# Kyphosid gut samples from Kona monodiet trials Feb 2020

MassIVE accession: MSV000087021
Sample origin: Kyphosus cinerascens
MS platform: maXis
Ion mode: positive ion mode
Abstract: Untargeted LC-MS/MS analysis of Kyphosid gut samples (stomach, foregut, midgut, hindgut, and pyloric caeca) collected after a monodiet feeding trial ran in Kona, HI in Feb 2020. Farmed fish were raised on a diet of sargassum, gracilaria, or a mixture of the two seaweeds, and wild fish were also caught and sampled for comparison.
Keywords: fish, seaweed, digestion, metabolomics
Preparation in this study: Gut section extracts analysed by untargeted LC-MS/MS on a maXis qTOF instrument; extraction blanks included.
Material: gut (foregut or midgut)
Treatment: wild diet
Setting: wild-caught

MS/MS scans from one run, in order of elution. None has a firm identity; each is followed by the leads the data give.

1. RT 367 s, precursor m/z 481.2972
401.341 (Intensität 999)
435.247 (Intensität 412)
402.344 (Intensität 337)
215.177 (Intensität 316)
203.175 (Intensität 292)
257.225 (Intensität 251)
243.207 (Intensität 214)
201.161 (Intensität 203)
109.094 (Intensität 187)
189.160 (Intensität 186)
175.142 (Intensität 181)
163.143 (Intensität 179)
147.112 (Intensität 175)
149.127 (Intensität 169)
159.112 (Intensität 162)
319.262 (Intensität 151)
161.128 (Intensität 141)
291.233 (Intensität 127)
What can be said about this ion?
Tentative composition C27H45O5S+. Another ion of the same compound would help confirm this. Much of the strong signal is not assigned to this ion.

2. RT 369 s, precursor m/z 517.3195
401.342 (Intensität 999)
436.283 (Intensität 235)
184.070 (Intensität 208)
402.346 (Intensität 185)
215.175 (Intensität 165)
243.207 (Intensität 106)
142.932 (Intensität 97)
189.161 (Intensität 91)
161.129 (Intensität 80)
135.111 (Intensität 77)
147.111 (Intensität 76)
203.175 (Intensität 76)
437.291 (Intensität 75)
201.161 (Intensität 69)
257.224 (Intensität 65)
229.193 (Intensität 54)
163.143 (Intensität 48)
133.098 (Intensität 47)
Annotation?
The ion is C27H49O7S+. This scan alone may not settle the call.

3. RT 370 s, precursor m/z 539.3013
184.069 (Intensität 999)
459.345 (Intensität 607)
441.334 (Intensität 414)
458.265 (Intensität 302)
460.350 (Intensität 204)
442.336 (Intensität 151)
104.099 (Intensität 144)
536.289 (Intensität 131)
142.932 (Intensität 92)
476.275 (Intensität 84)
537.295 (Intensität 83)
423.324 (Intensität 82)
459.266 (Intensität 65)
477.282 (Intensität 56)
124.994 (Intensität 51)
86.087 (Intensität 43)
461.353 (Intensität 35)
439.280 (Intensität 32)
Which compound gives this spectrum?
The ion is C27H48NaO7S+. This scan alone may not settle the call.

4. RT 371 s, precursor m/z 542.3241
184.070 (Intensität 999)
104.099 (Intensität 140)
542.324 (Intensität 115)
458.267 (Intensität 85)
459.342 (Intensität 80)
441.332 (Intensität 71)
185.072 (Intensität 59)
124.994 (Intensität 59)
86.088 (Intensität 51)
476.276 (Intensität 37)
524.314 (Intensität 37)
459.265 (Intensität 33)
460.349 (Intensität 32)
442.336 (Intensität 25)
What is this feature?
The ion is C28H49NO7P+.

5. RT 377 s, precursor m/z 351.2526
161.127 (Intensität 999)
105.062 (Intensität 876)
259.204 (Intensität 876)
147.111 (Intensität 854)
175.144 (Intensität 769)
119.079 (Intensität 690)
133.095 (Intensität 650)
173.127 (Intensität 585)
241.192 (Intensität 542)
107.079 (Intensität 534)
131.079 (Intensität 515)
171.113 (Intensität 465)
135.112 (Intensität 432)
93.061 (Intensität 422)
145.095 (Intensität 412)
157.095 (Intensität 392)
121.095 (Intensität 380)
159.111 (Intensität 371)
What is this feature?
Tentative composition C21H35O4+. Much of the strong signal is not assigned to this ion.

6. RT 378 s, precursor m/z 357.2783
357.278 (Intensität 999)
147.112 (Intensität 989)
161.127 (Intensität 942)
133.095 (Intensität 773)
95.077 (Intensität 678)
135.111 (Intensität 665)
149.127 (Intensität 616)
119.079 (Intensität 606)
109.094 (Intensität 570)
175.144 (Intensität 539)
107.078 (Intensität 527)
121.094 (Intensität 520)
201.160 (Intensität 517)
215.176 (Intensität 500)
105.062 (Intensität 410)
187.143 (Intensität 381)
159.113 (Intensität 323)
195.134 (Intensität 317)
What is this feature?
Tentative composition C24H37O2+. Much of the strong signal is not assigned to this ion.

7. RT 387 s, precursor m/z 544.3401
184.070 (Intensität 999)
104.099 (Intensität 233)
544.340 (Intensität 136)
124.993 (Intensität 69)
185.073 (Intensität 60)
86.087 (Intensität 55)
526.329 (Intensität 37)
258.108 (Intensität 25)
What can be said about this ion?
The ion is C28H51NO7P+. This scan alone may not settle the call.

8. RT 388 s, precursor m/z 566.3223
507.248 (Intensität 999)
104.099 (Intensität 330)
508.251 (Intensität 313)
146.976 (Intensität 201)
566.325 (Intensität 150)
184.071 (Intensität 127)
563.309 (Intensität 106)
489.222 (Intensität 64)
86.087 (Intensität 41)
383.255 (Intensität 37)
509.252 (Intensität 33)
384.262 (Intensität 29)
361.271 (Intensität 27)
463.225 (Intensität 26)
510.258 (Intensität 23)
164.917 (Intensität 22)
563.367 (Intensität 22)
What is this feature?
Probably LPC 20:4, C28H50NO7P, as [M+Na]+. This scan alone may not settle the call. Estimated probability 0.82.
Fragment ions: 566.325 = precursor; 507.248 = C25H41NaO7P+ (loss of C3H9N)

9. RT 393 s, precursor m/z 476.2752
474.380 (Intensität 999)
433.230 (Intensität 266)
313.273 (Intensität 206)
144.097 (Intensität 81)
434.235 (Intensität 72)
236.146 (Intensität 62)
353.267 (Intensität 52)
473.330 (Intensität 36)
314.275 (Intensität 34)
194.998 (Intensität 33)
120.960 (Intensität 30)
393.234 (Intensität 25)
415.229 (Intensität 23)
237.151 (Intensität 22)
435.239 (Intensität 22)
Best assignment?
Tentative composition C21H44NNaO7P+. This scan alone may not settle the call. Much of the strong signal is not assigned to this ion.

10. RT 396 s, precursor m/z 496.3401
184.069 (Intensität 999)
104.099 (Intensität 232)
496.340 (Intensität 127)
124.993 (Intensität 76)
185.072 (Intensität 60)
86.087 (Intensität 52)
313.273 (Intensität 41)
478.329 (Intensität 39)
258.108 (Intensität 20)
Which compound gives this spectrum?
The ion is C24H51NO7P+. This scan alone may not settle the call.

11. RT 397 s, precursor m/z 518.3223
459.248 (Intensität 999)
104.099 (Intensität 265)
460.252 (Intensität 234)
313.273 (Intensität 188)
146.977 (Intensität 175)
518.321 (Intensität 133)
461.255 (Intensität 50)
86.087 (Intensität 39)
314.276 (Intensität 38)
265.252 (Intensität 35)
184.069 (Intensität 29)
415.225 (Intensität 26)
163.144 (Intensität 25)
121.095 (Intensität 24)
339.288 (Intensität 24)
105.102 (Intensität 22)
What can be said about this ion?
Tentatively the lipid LPC 16:0 (C24H50NO7P, [M+Na]+). Estimated probability 0.59.
Fragment ions: 459.248 = C21H41NaO7P+ (loss of C3H9N); 313.273 = C19H37O3+

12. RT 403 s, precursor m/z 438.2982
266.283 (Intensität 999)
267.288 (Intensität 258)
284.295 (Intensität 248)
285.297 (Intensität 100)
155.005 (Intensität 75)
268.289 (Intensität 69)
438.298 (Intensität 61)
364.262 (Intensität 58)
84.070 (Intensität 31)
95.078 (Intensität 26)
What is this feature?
Tentative composition C21H45NO6P+. This scan alone may not settle the call.

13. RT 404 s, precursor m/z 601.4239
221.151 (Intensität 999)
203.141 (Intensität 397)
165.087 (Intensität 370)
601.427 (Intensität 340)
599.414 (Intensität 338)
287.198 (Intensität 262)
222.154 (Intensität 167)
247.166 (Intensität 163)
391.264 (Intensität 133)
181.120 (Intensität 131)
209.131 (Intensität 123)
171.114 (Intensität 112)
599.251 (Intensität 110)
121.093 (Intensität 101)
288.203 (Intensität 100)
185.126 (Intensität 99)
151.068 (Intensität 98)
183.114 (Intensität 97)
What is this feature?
Tentative composition C40H57O4+. This scan alone may not settle the call. Much of the strong signal is not assigned to this ion.

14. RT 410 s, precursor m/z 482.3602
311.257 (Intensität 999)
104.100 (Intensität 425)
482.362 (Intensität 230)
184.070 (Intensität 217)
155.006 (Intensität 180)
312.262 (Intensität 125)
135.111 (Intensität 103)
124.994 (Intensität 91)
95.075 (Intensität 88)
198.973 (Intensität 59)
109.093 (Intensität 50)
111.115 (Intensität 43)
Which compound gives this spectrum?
The ion is C24H53NO6P+. This scan alone may not settle the call.

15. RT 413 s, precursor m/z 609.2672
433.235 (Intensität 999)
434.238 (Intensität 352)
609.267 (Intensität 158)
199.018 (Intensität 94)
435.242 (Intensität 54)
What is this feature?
C32H42NaO10+; most likely C32H42O10 as [M+Na]+. No structure assigned. Estimated probability 0.88.
Fragment ions: 609.267 = precursor; 433.235 = C26H34NaO4+

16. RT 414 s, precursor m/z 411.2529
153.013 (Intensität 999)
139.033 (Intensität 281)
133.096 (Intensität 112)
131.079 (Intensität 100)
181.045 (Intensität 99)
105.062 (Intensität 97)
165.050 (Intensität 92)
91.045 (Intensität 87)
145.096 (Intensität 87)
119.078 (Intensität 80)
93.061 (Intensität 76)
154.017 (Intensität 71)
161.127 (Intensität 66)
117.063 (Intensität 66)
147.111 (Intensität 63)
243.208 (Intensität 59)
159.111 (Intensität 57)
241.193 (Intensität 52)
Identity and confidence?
The ion is C26H35O4+. This scan alone may not settle the call. Much of the strong signal is not assigned to this ion.

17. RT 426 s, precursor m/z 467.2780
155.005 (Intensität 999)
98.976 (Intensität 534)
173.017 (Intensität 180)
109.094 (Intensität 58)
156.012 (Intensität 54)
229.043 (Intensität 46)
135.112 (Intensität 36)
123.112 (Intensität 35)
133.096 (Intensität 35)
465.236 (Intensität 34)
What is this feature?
C22H44O8P+; most likely C22H43O8P as [M+H]+. No structure assigned. This scan alone may not settle the call. Estimated probability 0.85.

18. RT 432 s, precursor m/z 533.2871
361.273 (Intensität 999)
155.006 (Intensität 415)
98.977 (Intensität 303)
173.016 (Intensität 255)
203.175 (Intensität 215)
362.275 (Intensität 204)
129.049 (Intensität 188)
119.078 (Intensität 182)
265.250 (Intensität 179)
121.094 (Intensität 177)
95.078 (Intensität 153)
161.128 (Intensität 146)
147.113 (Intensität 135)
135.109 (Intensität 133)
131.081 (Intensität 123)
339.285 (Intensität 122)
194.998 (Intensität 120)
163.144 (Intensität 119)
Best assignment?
Tentative composition C26H46O9P+. This scan alone may not settle the call.

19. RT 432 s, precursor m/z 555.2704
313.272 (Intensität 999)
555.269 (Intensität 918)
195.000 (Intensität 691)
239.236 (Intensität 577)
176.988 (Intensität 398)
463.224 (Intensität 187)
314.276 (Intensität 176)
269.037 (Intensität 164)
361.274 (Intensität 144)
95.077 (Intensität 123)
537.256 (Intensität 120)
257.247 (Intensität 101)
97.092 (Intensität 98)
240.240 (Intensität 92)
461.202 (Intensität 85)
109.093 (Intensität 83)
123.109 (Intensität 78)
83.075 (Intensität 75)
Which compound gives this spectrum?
Tentatively the lipid LPG 20:4 (C26H45O9P, [M+Na]+). Estimated probability 0.59.
Fragment ions: 555.269 = precursor; 361.274 = C23H37O3+; 313.272 = C19H37O3+; 257.247 = C16H33O2+; 239.236 = C16H31O+

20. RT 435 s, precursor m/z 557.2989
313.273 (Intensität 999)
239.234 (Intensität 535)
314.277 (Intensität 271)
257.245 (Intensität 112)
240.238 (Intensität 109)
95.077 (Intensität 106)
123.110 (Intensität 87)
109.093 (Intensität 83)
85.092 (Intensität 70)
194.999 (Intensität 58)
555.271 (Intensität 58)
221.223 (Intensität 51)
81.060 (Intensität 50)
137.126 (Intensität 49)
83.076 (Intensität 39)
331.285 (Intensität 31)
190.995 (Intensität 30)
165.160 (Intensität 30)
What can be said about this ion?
The ion is C25H49O11S+. This scan alone may not settle the call.

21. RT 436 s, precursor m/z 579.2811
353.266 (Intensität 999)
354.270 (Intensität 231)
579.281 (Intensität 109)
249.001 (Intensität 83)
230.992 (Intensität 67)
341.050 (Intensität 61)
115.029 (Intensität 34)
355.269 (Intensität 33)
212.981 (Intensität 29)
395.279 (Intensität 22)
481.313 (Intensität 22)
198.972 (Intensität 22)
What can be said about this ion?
Probably SQMG 16:0, C25H48O11S, as [M+Na]+. Estimated probability 0.75.
Fragment ions: 579.281 = precursor; 353.266 = C19H38NaO4+; 341.050 = C9H18NaO10S+

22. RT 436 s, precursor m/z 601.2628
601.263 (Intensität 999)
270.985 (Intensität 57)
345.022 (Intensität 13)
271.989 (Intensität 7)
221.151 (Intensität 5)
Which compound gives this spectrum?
Tentative composition C30H42NaO11+. This scan alone may not settle the call. Estimated probability 0.84.
Fragment ions: 601.263 = precursor; 345.022 = C14H10NaO9+; 221.151 = C12H22NaO2+

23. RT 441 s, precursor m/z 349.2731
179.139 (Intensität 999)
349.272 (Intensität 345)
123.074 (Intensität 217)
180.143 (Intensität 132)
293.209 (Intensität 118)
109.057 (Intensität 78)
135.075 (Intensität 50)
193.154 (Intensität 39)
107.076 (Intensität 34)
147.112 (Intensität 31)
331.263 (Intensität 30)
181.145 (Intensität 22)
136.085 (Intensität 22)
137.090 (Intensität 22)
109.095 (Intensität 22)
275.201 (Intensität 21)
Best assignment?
The ion is C22H37O3+. This scan alone may not settle the call. Much of the strong signal is not assigned to this ion.

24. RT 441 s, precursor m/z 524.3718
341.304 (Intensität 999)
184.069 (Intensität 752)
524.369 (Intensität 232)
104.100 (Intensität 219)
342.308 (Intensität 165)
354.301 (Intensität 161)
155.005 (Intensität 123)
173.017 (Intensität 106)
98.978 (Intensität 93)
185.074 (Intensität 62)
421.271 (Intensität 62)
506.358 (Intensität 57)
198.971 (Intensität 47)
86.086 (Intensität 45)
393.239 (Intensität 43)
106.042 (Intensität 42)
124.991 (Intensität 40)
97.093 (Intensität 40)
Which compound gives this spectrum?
The ion is C26H55NO7P+. Likely class: Glycerophospholipids. This scan alone may not settle the call. Estimated probability 0.98.
Fragment ions: 524.369 = precursor; 421.271 = C21H42O6P+; 393.239 = C19H38O6P+; 354.301 = C21H40NO3+; 341.304 = C21H41O3+

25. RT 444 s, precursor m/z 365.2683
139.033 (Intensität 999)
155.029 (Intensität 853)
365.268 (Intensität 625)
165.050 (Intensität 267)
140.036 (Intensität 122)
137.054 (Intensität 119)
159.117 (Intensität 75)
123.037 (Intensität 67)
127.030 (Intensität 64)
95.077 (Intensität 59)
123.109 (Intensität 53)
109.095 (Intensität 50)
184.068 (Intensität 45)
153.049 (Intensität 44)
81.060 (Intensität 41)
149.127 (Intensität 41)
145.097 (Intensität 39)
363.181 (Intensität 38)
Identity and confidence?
The ion is C22H37O4+. This scan alone may not settle the call. Much of the strong signal is not assigned to this ion.
